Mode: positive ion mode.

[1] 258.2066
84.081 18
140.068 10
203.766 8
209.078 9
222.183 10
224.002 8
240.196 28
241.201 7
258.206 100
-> Ion formula C14H28NO3+; adduct and structure open. Retention 2.6 min.

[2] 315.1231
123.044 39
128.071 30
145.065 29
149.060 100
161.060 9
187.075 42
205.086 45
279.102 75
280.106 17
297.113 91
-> [M+H]+ of C18H18O5; a weak lead is 5-Hydroxyenterolactone, O=C1OCC(Cc2cccc(O)c2)C1Cc1cc(O)cc(O)c1 or something close to it. (p = 0.50). Retention 2.6 min.
Candidates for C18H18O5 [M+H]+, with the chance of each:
  4-Hydroxyenterolactone, O=C1OCC(Cc2cccc(O)c2)C1Cc1ccc(O)c(O)c1 (0.14)
  4'-Hydroxyenterolactone, O=C1OCC(Cc2ccc(O)c(O)c2)C1Cc1cccc(O)c1 (0.11)
  5-Hydroxyenterolactone, O=C1OCC(Cc2cccc(O)c2)C1Cc1cc(O)cc(O)c1 (0.05)
  2'-Hydroxyenterolactone, O=C1OCC(Cc2cccc(O)c2O)C1Cc1cccc(O)c1 (0.05)
  2-Hydroxyenterolactone, O=C1OCC(Cc2cccc(O)c2)C1Cc1cccc(O)c1O (0.04)
  none of these (0.61)
Peak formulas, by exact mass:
  297.113 C18H17O4+
  279.102 C18H15O3+
  205.086 C12H13O3+
  187.075 C12H11O2+
  161.060 C10H9O2+
  149.060 C9H9O2+
  145.065 C10H9O+
  123.044 C7H7O2+

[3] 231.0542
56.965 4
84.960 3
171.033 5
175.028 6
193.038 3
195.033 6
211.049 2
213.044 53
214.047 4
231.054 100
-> Reads as metal adduct ion. (p = 0.95). Retention 2.7 min.

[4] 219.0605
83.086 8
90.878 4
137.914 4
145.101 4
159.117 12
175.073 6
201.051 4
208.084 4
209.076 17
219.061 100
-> Neutral losses: H2O to 201.051. Retention 2.7 min.

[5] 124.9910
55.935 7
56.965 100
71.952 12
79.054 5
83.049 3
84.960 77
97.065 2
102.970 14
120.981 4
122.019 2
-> Reads as inorganic or metal-containing ion. (p = 0.80). Retention 2.7 min.

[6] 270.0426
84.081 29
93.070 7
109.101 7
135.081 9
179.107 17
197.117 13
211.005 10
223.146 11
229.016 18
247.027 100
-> By mass alone: 93.070 C7H9+, 84.081 C5H10N+. Possible markers: 84.081 (lysine or pipecolate immonium). Retention 2.7 min.

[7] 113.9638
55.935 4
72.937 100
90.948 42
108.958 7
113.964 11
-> Likely iron adduct ion: FeC2H4NO+. (p = 0.97). Retention 2.7 min.

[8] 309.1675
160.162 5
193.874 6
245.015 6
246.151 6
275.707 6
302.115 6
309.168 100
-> Ion formula C15H26NaO5+; adduct and structure open. Another ion of the same compound would help confirm this. Retention 2.7 min.

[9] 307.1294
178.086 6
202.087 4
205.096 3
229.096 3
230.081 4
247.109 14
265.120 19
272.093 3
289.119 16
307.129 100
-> C15H19N2O5+; most likely C15H18N2O5 as [M+H]+. No structure assigned. (p = 0.88). Retention 2.7 min.
Peak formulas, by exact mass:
  307.129 precursor
  289.119 C15H17N2O4+
  272.093 C15H14NO4+
  247.109 C13H15N2O3+
  230.081 C13H12NO3+
  229.096 C10H15NO5+•
  205.096 C11H13N2O2+
  202.087 C12H12NO2+
  178.086 C10H12NO2+

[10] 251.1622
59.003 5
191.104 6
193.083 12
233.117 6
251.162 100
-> Ion formula probably C13H24NaO3+. (p = 0.68). Retention 2.7 min.
Candidates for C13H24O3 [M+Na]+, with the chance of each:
  7-methoxydodec-4(E)-enoic acid, CCCCCC(CC=CCCC(=O)O)OC (0.07)
  C=CCCCC1CC(CCO)OC(C)(C)O1 (0.03)
  none of these (0.90)
Peak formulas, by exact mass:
  251.162 precursor
  193.083 C9H14NaO3+
  191.104 C10H16NaO2+

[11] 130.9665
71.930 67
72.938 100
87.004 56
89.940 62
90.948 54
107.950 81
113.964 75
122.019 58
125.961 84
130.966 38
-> Likely iron adduct ion: FeC2H5NO2+. (p = 0.97). Retention 2.8 min.

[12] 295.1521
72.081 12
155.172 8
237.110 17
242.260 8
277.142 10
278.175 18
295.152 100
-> Ion formula probably C14H24NaO5+. A better scan would help confirm this. Retention 2.8 min.

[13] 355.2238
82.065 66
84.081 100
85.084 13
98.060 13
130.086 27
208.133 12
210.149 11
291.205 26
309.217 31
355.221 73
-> By mass alone: 130.086 C6H12NO2+, 98.060 C5H8NO+, 84.081 C5H10N+, 82.065 C5H8N+. Possible markers: 84.081 (lysine or pipecolate immonium). Ranked ion formulas (unconfirmed): C18H31N2O5+, score 0.46. Retention 2.8 min.

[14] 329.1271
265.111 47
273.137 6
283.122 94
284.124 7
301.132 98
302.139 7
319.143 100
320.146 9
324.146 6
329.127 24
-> Neutral losses: CO to 301.132, CH2O2 to 283.122, CH2O2 + H2O to 265.111. Retention 2.9 min.

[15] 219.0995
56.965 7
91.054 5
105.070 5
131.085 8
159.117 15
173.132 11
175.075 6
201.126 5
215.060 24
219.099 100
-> Ion formula C11H16NaO3+; adduct and structure open. Another ion of the same compound would help confirm this. Retention 2.9 min.

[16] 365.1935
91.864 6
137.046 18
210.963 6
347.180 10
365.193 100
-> Ion formula probably C18H30NaO6+. A better scan would help confirm this. Retention 2.9 min.

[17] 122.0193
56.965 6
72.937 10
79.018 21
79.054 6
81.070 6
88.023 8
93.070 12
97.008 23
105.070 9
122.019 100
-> No annotation. Retention 2.9 min.

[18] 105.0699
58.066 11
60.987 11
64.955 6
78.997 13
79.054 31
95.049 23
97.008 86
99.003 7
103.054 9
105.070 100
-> Ion formula C8H9+; adduct and structure open. Some main peaks are unassigned, so the spectrum may be mixed. Retention 2.9 min.

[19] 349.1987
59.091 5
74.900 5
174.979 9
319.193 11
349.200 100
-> Ion formula probably C18H30NaO5+. A better scan would help confirm this. Retention 3.0 min.

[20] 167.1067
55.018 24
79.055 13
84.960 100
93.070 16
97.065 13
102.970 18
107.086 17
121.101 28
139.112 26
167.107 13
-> Ion formula C10H15O2+; adduct and structure open. (p = 0.99). Retention 3.0 min.
Peak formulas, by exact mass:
  167.107 precursor
  139.112 C9H15O+
  121.101 C9H13+
  107.086 C8H11+
  97.065 C6H9O+
  93.070 C7H9+
  79.055 C6H7+
  55.018 C3H3O+

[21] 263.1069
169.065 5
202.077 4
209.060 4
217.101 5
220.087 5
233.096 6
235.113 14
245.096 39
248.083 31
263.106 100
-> C18H15O2+; most likely C18H14O2 as [M+H]+. No structure assigned. (p = 0.71). Retention 3.1 min.
Peak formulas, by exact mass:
  263.106 precursor
  248.083 C17H12O2+•
  245.096 C18H13O+
  235.113 C17H15O+
  233.096 C17H13O+
  217.101 C17H13+
  209.060 C14H9O2+
  169.065 C12H9O+

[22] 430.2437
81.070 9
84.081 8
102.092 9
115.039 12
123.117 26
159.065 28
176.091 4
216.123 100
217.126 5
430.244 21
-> Likely COC(=O)CCC(=O)OCCN1C(C)(C)CC(OC(=O)CCC(=O)OC)CC1(C)C (C21H35NO8, [M+H]+). (p = 0.78). Retention 3.1 min.
Candidates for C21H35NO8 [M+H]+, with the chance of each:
  COC(=O)CCC(=O)OCCN1C(C)(C)CC(OC(=O)CCC(=O)OC)CC1(C)C (0.78)
  none of these (0.22)
Peak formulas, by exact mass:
  430.244 precursor
  216.123 C10H18NO4+
  159.065 C7H11O4+ from *CCOC(=O)CCC(=O)OC
  123.117 C9H15+
  115.039 C5H7O3+ from *C(=O)CCC(=O)OC
  102.092 C5H12NO+
  84.081 C5H10N+ tetrahydropyridinium (piperidine type)
  81.070 C6H9+

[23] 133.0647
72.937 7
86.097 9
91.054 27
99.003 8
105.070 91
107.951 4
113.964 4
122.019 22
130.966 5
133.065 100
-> Neutral losses: CO to 105.070, C2H2O to 91.054. By mass alone: 105.070 C8H9+, 91.054 C7H7+, 86.097 C5H12N+. Possible markers: 91.054 (benzyl or tropylium). Retention 3.1 min.

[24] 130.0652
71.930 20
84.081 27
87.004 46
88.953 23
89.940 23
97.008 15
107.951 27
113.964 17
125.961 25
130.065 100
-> Ion formula probably C9H8N+. Some main peaks are unassigned, so the spectrum may be mixed. Retention 3.1 min.

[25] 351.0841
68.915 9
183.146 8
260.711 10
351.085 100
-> Ion formula probably C18H16NaO6+. Retention 3.2 min.

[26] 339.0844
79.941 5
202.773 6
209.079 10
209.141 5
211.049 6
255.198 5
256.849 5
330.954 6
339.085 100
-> Ion formula probably C17H16NaO6+. A better scan would help confirm this. Retention 3.2 min.

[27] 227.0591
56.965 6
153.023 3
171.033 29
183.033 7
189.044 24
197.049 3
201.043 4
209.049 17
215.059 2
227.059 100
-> Reads as metal adduct ion. (p = 0.97). Retention 3.2 min.

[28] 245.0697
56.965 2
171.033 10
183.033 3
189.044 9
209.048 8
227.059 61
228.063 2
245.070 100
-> Reads as metal adduct ion. (p = 0.92). Retention 3.2 min.

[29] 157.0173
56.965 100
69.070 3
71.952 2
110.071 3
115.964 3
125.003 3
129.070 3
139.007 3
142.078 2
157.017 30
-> Reads as inorganic or metal-containing ion. (p = 0.80). Retention 3.2 min.

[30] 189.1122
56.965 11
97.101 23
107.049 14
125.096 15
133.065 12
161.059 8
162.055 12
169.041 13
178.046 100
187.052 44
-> Ion formula C9H17O4+; adduct and structure open. A better scan would help confirm this. Some main peaks are unassigned, so the spectrum may be mixed. Retention 3.2 min.

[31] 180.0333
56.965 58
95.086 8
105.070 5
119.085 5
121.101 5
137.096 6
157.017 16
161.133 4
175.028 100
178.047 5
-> Likely calcium adduct ion: CaC7H10NO2+. (p = 0.60). Retention 3.2 min.

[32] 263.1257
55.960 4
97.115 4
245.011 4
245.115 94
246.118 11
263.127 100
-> Ion formula probably C13H20NaO4+. (p = 0.54). Retention 3.3 min.
Peak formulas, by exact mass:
  263.127 precursor
  245.115 C13H18NaO3+

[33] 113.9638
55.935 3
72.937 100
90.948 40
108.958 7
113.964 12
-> Likely iron adduct ion: FeC2H4NO+. (p = 0.97). Retention 3.3 min.

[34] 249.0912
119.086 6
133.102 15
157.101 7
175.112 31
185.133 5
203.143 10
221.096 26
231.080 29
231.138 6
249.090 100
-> Ion formula C17H13O2+; adduct and structure open. Retention 3.3 min.

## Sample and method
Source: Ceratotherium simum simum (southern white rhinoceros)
Mass spectrometer: Q Exactive
Material: feces
Method: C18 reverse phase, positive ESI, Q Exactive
Setting: zoo
Health: healthy
Sex: female
Latitude and longitude as deposited: 32.88 N, 117.23 W
Extract: methanol-water (1:1)
Dataset: SD Zoo - Rhino fecal samples 2019
